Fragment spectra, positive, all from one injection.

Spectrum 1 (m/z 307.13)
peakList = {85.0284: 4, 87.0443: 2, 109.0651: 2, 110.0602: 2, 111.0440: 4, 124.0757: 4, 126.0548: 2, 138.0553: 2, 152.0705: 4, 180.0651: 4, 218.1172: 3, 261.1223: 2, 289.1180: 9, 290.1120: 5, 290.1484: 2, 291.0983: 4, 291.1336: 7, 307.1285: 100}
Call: Fragments with one fitting formula: 87.0443 C4H7O2+, 85.0284 C4H5O2+. No formula scored well. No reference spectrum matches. Retention time: 65 s.

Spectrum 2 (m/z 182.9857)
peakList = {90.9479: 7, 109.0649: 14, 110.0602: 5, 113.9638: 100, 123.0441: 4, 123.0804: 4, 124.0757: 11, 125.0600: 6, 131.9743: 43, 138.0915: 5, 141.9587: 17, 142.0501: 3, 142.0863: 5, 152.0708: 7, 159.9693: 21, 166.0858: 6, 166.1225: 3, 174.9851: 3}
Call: Reads as inorganic or metal-containing ion. This scan alone may not settle the call. Estimated probability 0.78. Retention time: 69 s.

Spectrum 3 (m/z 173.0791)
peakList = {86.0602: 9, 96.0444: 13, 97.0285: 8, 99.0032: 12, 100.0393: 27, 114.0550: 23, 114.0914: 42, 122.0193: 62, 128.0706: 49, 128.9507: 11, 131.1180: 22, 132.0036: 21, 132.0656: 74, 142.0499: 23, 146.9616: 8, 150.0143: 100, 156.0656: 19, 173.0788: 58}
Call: Fragments with one fitting formula: 142.0499 C6H8NO3+, 132.0656 C5H10NO3+, 114.0550 C5H8NO2+, 100.0393 C4H6NO2+. No formula scored well. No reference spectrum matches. Retention time: 66 s.

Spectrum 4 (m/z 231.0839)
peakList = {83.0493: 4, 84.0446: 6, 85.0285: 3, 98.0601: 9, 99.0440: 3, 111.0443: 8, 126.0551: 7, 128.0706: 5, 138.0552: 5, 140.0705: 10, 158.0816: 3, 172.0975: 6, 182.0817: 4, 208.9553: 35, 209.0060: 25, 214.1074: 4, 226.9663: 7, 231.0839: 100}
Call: Reads as inorganic or metal-containing ion. This scan alone may not settle the call. Estimated probability 0.78. Retention time: 65 s.

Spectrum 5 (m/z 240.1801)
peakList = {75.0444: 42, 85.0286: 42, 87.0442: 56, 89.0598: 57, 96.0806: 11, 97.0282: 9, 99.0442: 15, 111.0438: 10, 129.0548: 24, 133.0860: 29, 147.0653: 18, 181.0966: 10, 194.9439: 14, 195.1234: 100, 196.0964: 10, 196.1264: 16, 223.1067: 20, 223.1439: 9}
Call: No formula scored well. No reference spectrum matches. Retention time: 66 s.

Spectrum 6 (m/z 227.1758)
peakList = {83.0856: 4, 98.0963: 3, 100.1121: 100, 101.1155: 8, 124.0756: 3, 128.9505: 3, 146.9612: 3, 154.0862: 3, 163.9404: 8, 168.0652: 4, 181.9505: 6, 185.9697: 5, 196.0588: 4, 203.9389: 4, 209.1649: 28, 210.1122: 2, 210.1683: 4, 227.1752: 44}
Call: Fragments with one fitting formula: 100.1121 C6H14N+. No formula scored well. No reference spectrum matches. Retention time: 65 s.

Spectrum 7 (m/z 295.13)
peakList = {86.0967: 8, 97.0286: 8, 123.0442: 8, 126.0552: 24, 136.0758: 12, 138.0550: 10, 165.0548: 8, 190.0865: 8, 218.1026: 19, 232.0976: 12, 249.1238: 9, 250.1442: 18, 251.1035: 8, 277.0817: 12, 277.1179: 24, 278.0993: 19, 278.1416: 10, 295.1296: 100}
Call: Fragments with one fitting formula: 86.0967 C5H12N+. No formula scored well. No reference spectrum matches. Retention time: 68 s.

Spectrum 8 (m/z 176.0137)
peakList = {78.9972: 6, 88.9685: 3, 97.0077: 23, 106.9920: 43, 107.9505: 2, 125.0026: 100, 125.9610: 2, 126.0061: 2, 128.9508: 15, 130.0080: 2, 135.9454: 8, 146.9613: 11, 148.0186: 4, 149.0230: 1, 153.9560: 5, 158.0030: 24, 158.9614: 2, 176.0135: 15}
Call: No formula scored well. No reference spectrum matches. Retention time: 68 s.

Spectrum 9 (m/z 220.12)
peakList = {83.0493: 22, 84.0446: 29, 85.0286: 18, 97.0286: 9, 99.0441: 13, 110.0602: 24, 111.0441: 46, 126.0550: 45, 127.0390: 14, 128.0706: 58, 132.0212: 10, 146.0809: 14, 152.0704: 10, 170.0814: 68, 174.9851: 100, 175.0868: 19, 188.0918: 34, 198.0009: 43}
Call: Fragments with one fitting formula: 85.0286 C4H5O2+, 84.0446 C4H6NO+. No formula scored well. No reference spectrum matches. Retention time: 67 s.

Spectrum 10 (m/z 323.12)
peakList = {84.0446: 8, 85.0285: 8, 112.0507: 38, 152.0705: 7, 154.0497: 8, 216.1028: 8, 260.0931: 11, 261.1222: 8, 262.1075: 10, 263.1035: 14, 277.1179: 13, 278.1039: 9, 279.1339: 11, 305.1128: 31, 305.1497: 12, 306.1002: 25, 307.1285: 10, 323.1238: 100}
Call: Fragments with one fitting formula: 85.0285 C4H5O2+, 84.0446 C4H6NO+. No formula scored well. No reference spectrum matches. Retention time: 64 s.

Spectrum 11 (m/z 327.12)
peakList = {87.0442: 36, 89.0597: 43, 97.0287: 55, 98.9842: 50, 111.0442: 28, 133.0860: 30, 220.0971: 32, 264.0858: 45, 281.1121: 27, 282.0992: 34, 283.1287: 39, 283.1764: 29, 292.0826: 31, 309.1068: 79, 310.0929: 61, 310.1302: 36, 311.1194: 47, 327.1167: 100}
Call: Fragments with one fitting formula: 89.0597 C4H9O2+, 87.0442 C4H7O2+. No formula scored well. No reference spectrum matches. Retention time: 68 s.

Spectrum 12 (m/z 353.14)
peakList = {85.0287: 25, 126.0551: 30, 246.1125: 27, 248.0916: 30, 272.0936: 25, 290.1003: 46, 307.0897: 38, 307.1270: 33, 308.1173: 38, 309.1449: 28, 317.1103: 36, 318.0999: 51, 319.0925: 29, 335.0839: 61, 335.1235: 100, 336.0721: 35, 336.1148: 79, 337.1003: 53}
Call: Fragments with one fitting formula: 85.0287 C4H5O2+. No formula scored well. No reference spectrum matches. Retention time: 66 s.

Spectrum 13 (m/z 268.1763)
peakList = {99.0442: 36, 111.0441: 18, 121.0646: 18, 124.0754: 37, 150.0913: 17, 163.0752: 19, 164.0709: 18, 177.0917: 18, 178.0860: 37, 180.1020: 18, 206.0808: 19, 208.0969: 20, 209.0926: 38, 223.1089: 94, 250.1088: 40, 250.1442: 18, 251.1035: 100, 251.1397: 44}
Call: No formula scored well. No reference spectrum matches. Retention time: 65 s.

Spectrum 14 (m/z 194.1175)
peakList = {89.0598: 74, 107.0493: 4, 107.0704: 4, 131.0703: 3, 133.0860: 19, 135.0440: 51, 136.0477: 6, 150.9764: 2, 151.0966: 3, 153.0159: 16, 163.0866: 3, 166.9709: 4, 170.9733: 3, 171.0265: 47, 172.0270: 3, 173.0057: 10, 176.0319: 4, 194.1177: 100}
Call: Fragments with one fitting formula: 89.0598 C4H9O2+. No formula scored well. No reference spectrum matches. Retention time: 64 s.

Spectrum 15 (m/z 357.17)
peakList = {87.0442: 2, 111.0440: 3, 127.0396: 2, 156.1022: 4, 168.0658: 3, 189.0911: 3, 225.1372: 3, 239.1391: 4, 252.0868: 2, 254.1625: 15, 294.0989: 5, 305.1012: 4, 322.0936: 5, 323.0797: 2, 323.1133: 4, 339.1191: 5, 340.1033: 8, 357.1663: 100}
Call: Fragments with one fitting formula: 87.0442 C4H7O2+. No formula scored well. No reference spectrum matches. Retention time: 68 s.

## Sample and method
Source given for the study: environmental samples
Acquired on: Q Exactive
Study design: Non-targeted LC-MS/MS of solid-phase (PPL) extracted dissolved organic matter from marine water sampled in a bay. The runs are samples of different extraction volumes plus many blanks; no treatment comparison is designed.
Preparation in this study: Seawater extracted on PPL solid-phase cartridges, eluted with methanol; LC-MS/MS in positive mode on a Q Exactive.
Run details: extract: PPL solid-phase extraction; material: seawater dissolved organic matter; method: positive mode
Data set: Marine DOM Hawaii K-Bay Survey
